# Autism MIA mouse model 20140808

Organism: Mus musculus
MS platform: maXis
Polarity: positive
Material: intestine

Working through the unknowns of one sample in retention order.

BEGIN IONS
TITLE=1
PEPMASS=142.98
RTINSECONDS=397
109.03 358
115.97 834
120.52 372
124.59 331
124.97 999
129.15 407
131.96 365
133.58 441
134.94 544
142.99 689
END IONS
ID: Reads as inorganic or metal-containing ion. A better scan would help confirm this.

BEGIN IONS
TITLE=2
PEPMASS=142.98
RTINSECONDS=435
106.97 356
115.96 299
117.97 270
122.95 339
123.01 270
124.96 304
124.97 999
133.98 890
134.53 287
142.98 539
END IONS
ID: Reads as inorganic or metal-containing ion. A better scan would help confirm this.

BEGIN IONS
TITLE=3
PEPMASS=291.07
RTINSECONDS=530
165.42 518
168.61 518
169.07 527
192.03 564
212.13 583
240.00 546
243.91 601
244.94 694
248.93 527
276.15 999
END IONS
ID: Best ion formula, uncertain: C10H12N4NaO5+. This spectrum alone may not be enough to confirm it.

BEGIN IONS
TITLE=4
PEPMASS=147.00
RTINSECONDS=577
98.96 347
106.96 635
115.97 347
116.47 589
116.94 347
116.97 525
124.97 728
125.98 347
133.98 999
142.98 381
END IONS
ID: Best ion formula, uncertain: C4H4ClN2O2+. This spectrum alone may not be enough to confirm it.

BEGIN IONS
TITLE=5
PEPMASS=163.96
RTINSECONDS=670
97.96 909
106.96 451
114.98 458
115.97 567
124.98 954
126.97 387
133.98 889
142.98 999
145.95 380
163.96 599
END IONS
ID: Reads as inorganic or metal-containing ion. A better scan would help confirm this.

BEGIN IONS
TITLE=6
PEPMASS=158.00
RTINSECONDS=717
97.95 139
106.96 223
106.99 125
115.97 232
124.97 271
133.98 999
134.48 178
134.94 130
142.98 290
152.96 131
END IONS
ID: Reads as inorganic or metal-containing ion. A better scan would help confirm this.

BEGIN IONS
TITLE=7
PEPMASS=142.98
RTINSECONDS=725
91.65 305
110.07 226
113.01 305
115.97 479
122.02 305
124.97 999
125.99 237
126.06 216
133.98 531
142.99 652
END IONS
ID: Reads as inorganic or metal-containing ion. A better scan would help confirm this.

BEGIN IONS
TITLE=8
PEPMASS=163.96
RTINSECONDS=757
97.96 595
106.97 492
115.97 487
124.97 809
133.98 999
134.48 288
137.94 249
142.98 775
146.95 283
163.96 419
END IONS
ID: Reads as inorganic or metal-containing ion. A better scan would help confirm this.

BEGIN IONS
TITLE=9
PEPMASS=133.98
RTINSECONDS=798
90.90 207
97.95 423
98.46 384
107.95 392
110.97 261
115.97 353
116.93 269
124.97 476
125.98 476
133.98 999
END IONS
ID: Reads as inorganic or metal-containing ion. A better scan would help confirm this.

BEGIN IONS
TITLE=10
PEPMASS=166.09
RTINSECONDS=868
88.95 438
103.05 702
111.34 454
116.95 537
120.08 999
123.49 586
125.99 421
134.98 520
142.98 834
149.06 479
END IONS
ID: Best ion formula, uncertain: C9H12NO2+. This spectrum alone may not be enough to confirm it.

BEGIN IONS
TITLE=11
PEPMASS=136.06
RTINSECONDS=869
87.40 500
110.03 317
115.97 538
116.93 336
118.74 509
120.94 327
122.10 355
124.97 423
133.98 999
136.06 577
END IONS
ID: Best ion formula, uncertain: C5H6N5+. This spectrum alone may not be enough to confirm it.

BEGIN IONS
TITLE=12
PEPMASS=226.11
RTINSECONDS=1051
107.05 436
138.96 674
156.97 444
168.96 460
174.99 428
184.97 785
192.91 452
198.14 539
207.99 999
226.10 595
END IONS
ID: Best ion formula, uncertain: C9H17NNaO4+. This spectrum alone may not be enough to confirm it.

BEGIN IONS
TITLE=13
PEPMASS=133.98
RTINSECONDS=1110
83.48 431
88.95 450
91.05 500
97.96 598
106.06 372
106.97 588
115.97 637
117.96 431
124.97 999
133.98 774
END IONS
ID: Reads as inorganic or metal-containing ion. A better scan would help confirm this.

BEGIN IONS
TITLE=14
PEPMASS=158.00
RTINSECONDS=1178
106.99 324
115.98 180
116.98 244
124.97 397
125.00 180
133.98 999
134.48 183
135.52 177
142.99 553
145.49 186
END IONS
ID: Reads as inorganic or metal-containing ion. A better scan would help confirm this.

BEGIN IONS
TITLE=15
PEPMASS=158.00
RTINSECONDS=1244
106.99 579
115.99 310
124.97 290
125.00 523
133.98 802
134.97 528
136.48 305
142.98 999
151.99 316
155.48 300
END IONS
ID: Reads as inorganic or metal-containing ion. A better scan would help confirm this.

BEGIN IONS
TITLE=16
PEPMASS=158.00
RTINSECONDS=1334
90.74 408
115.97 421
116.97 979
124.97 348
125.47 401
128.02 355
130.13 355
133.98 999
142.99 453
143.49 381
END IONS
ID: Reads as inorganic or metal-containing ion. A better scan would help confirm this.

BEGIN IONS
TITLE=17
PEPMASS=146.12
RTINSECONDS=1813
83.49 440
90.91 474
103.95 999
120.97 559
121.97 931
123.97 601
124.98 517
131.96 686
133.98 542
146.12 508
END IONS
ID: Reads as inorganic or metal-containing ion. A better scan would help confirm this.

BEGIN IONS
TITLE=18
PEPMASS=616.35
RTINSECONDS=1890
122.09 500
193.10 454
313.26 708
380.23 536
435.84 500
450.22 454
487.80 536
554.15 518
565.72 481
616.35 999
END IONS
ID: Best ion formula, uncertain: C27H55NO12P+. This spectrum alone may not be enough to confirm it.

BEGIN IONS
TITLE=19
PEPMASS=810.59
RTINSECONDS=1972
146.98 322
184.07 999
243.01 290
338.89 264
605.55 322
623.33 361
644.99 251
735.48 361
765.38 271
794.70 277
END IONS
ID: Best ion formula, uncertain: C46H85NO8P+. A better scan would help confirm this.

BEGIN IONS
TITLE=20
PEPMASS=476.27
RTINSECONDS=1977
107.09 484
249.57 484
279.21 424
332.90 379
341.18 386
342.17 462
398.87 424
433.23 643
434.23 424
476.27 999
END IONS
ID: Best ion formula, uncertain: C21H44NNaO7P+. Another ion of the same compound would help confirm this.

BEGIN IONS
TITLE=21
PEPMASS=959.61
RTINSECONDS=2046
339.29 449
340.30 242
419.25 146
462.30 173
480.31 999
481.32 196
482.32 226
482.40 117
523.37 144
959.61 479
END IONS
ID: Tentatively the lipid LPE 18:1 (C23H46NO7P, [2M+H]+). Another ion of the same compound would help confirm this.

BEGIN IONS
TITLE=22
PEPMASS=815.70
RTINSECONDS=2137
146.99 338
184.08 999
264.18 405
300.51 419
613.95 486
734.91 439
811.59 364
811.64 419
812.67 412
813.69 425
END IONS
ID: Best ion formula, uncertain: C47H96N2O6P+. A better scan would help confirm this.

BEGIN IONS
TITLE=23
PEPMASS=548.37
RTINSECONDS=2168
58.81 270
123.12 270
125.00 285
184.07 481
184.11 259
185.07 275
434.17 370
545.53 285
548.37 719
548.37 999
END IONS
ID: Best ion formula, uncertain: C28H55NO7P+. A better scan would help confirm this.

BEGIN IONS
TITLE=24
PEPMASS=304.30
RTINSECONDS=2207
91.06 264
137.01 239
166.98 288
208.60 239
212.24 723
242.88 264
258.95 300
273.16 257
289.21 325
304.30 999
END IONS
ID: Best ion formula, uncertain: C21H38N+. A better scan would help confirm this.

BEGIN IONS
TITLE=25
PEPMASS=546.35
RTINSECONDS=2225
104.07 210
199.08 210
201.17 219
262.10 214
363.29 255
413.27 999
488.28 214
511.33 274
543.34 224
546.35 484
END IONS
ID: The ion is C26H54NNaO7P+. Another ion of the same compound would help confirm this.

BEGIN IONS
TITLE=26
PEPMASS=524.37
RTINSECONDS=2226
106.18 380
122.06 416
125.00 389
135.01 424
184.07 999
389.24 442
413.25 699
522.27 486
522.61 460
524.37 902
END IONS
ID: The ion is C26H55NO7P+. A better scan would help confirm this.

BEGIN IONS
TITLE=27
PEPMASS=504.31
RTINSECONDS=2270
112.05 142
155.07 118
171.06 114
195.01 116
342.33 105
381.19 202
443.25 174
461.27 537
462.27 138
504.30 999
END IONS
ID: Tentatively the lipid LPE 18:0 (C23H48NO7P, [M+Na]+). A better scan would help confirm this.

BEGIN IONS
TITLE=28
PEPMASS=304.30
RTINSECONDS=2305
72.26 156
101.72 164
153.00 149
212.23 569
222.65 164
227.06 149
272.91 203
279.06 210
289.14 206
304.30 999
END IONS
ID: The ion is C21H38N+. A better scan would help confirm this.

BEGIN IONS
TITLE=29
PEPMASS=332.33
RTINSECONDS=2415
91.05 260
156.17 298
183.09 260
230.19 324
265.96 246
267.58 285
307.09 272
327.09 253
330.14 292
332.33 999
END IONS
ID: Best ion formula, uncertain: C23H42N+. A better scan would help confirm this.

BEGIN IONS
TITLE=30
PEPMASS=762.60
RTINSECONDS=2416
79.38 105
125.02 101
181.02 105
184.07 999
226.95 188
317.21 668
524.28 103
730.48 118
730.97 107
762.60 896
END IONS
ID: Best ion formula, uncertain: C42H85NO8P+. A better scan would help confirm this.
